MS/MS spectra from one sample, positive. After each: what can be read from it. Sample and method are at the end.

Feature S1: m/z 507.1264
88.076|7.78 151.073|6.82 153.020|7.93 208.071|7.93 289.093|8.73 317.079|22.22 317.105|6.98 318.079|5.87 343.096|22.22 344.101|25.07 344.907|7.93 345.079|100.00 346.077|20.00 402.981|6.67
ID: Low-mass fragments fit 88.076 C4H10NO+. tR 680 s.

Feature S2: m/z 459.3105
67.048|10.57 95.087|10.57 123.135|9.72 151.074|100.00 [C9H11O2+] 151.115|8.88 161.098|10.78 167.068|11.63 183.108|8.88 207.141|9.94 213.053|8.88 [C13H9O3+] 226.082|8.88 310.251|12.68 423.285|9.94 443.117|13.11
ID: Ion formula probably C28H43O5+. tR 710 s.

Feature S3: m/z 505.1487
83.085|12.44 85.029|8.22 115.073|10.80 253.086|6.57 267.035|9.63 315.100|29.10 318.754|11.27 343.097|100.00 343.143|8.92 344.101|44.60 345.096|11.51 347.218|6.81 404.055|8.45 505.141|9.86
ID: Mass differences fit C6H10O5 to 343.097. Low-mass fragments fit 85.029 C4H5O2+, 83.085 C6H11+. tR 782 s.

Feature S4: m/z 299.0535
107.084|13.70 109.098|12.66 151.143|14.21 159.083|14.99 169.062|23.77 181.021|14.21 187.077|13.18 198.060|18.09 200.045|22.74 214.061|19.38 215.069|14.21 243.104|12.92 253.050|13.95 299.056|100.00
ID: Ion formula probably C16H11O6+. tR 759 s.

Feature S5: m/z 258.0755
115.053|48.83 [C9H7+ (loss of C5H5NO4)] 116.054|15.31 127.055|10.47 [C10H7+ (loss of C4H5NO4)] 141.057|7.56 143.053|7.75 145.051|7.95 153.056|11.05 [C11H7N+•] 155.062|10.08 170.059|11.82 [C11H8NO+ (loss of C3H4O3)] 198.055|100.00 [C12H8NO2+ (loss of C2H4O2)] 198.168|7.17 199.059|22.67 226.044|10.27 258.073|8.33 [precursor]
ID: Ion C14H12NO4+, likely [M+H]+ of C14H11NO4; structure open. tR 711 s.

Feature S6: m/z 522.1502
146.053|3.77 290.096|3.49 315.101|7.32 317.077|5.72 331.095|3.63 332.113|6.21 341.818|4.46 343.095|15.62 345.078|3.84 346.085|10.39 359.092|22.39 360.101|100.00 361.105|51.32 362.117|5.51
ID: Mass differences fit C6H10O5 to 360.101. Tentative formulas, best first: C29H25NNaO7+ (score 0.10, explains 90%). tR 782 s.

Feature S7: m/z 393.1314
153.070|11.11 [C12H9+] 185.059|10.98 [C12H9O2+] 197.057|10.31 225.055|100.00 [C14H9O3+ (loss of C9H12O3)] 226.056|13.62 261.094|11.51 300.072|15.08 314.096|8.20 315.103|19.04 [C21H15O3+ (loss of C2H6O3)] 343.098|31.47 344.104|15.34 349.107|13.35 [C21H17O5+ (loss of C2H4O)] 361.107|12.70 [C22H17O5+ (loss of CH4O)] 375.094|9.52
ID: Ion formula probably C23H21O6+. tR 718 s.
Candidates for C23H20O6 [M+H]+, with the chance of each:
- C=C1C(=O)Oc2ccc3ccc(O)cc3c2C1c1cc(OC)c(OC)c(OC)c1 0.18
- other 0.82

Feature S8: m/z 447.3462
55.055|4.98 [C4H7+] 69.070|4.78 [C5H9+] 81.070|12.35 [C6H9+] 85.030|6.57 97.100|5.08 [C7H13+] 109.101|5.18 [C8H13+] 123.118|5.78 138.132|5.08 151.074|100.00 [C9H11O2+] 152.079|10.36 174.067|4.98 187.112|6.18 [C13H15O+] 191.106|9.56 [C12H15O2+] 429.341|11.85
ID: Ion C28H47O4+, likely [M+H]+ of C28H46O4; structure open. Class: Prenol lipids. tR 679 s.
Candidates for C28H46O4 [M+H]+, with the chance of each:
- 13'-Carboxy-gamma-tocopherol, Cc1c(O)cc2c(c1C)OC(C)(CCCC(C)CCCC(C)CCCC(C)C(=O)O)CC2 0.20
- COc1cc(C)c2c(c1)CCC(C)(CCCC(C)CCCC(C)CCCC(C)C(=O)O)O2 0.05
- other 0.75

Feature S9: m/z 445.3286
69.070|13.38 [C5H9+] 75.027|5.44 123.080|7.84 [C8H11O+] 139.110|11.54 [C9H15O+] 151.075|100.00 [C9H11O2+] 157.125|7.07 170.120|5.55 191.107|8.59 [C12H15O2+] 192.163|7.07 193.085|5.98 [C11H13O3+] 205.126|8.05 307.257|8.16 427.321|8.16 [C28H43O3+ (loss of H2O)] 445.328|5.55 [precursor]
ID: Ion formula probably C28H45O4+. tR 687 s.

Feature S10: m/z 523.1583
87.046|4.42 139.064|3.63 315.111|7.98 316.109|4.13 331.103|4.57 [C14H19O9+ (loss of C14H8O)] 332.105|6.67 333.110|12.55 [C21H17O4+ (loss of C7H10O6)] 343.095|7.98 [C22H15O4+ (loss of C6H12O6)] 344.095|3.77 359.095|20.45 [C15H19O10+ (loss of C13H8)] 360.099|100.00 [C22H16O5+•] 360.142|4.42 361.107|55.71 [C22H17O5+ (loss of C6H10O5)] 362.111|11.10
ID: Ion formula probably C28H27O10+. tR 782 s.

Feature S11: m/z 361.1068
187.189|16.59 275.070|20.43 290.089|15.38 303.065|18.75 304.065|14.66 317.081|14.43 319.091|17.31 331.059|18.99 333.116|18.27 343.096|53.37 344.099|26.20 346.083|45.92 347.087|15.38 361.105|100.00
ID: Composition C22H17O5+; not identified further. This scan alone may not settle the call. tR 677 s.

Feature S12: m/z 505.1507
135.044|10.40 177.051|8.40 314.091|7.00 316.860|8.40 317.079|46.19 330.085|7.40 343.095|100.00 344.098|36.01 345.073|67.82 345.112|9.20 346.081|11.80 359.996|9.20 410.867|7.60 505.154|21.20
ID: Reads as metal adduct ion. tR 680 s.

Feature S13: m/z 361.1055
185.059|25.73 [C12H9O2+ (loss of C10H8O3)] 272.083|20.19 [C19H12O2+•] 291.106|13.33 300.078|30.62 [C20H12O3+•] 301.086|17.02 [C20H13O3+ (loss of C2H4O2)] 314.093|17.54 [C21H14O3+•] 315.103|15.17 [C21H15O3+ (loss of CH2O2)] 317.084|19.92 319.094|16.22 [C20H15O4+ (loss of C2H2O)] 333.109|15.31 [C21H17O4+ (loss of CO)] 343.098|65.19 [C22H15O4+ (loss of H2O)] 344.100|20.06 346.083|29.81 [C21H14O5+•] 361.106|100.00 [precursor]
ID: Ion C22H17O5+, likely [M+H]+ of C22H16O5; structure open. tR 729 s.
Candidates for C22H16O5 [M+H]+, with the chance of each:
- Cc1cc(O)c2c(c1)C(=O)C(c1c(C)cc3cccc(O)c3c1O)=CC2=O (in silico) 0.11
- Cc1cc(O)c2c(c1)CC=C(C1=CC(=O)c3cc(C)cc(O)c3C1=O)C2=O 0.09
- Cc1cc(O)c2c(c1)C(=O)C=C(c1cc3c(cc1C)C(=O)C=CC3O)C2=O (in silico) 0.03
- other 0.77

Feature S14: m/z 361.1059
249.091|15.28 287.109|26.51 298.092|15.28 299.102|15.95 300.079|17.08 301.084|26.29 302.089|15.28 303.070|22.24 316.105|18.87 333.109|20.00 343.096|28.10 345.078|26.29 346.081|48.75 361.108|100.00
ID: Composition C22H17O5+; not identified further. tR 783 s.

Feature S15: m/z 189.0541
45.051|13.81 65.037|15.28 70.907|14.22 79.054|16.56 90.045|12.95 105.072|19.75 115.054|66.89 [C9H7+ (loss of C2H2O3)] 116.059|13.38 121.029|100.00 [C7H5O2+ (loss of C4H4O)] 133.063|45.85 [C9H9O+ (loss of C2O2)] 149.136|12.32 161.059|62.84 [C10H9O2+ (loss of CO)] 161.111|14.01 189.053|92.58 [precursor]
ID: [M+H]+ of C11H8O3; a weak lead is Plumbagin, CC1=CC(=O)c2c(O)cccc2C1=O or something close to it. This scan alone may not settle the call. tR 752 s.
Candidates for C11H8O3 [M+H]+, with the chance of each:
- Plumbagin, CC1=CC(=O)c2c(O)cccc2C1=O 0.30
- Isoplumbagin, CC1=CC(=O)c2cccc(O)c2C1=O 0.06
- other 0.64

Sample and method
Organism: Nepenthes x ventrata
Mass spectrometer: Bruker Daltonics maXis series
Sample: method: concentrated injection, positive mode; treatment: untreated (no prey); extract: polar (methanol buffer); material: leaf blade; time: 72 h
Dataset: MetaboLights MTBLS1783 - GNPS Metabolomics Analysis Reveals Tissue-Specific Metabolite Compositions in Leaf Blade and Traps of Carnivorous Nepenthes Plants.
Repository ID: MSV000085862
